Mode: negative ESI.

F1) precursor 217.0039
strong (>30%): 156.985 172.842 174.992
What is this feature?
Likely inorganic or metal-containing ion. A better scan would help confirm this. Observed at 0.7 min.

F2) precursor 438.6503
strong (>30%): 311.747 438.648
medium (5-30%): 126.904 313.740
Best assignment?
Likely inorganic or metal-containing ion. A better scan would help confirm this. Observed at 0.7 min.

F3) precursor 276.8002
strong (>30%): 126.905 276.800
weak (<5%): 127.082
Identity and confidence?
Likely inorganic or metal-containing ion. A better scan would help confirm this. Observed at 0.7 min.

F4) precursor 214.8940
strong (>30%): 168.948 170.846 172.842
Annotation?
Likely inorganic or metal-containing ion. A better scan would help confirm this. Observed at 0.8 min.

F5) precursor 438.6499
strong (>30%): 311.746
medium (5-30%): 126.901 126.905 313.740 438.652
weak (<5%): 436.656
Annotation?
Likely inorganic or metal-containing ion. A better scan would help confirm this. Observed at 0.8 min.

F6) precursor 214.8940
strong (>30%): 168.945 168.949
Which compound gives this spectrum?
Likely inorganic or metal-containing ion. A better scan would help confirm this. Observed at 0.8 min.

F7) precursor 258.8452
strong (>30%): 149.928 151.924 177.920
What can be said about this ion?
Likely inorganic or metal-containing ion. Observed at 0.8 min.

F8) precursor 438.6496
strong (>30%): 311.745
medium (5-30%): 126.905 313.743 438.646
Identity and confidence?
Likely inorganic or metal-containing ion. A better scan would help confirm this. Observed at 0.8 min.

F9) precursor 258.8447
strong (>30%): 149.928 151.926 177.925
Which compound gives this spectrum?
Likely inorganic or metal-containing ion. Observed at 0.9 min.

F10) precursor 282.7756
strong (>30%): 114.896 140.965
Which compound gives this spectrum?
Likely inorganic or metal-containing ion. A better scan would help confirm this. Observed at 4.4 min.

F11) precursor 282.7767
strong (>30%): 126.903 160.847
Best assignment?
Likely inorganic or metal-containing ion. A better scan would help confirm this. Observed at 4.5 min.

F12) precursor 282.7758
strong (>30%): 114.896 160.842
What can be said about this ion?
Likely inorganic or metal-containing ion. A better scan would help confirm this. Observed at 4.5 min.

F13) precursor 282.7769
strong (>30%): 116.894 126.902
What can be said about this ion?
Likely inorganic or metal-containing ion. Observed at 4.5 min.

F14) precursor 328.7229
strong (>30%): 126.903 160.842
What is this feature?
Likely inorganic or metal-containing ion. A better scan would help confirm this. Observed at 4.9 min.

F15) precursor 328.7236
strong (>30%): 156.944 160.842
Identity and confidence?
Likely inorganic or metal-containing ion. A better scan would help confirm this. Observed at 4.9 min.

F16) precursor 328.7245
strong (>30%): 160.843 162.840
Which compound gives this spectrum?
Likely inorganic or metal-containing ion. A better scan would help confirm this. Observed at 5.0 min.

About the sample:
Organism: Asparagopsis taxiformis
Acquired on: Bruker timsTOF
Sample metadata: time: Fall; extract: crude extract; material: gametophyte thalli; sampling year: 2022; temp: 26
Dataset: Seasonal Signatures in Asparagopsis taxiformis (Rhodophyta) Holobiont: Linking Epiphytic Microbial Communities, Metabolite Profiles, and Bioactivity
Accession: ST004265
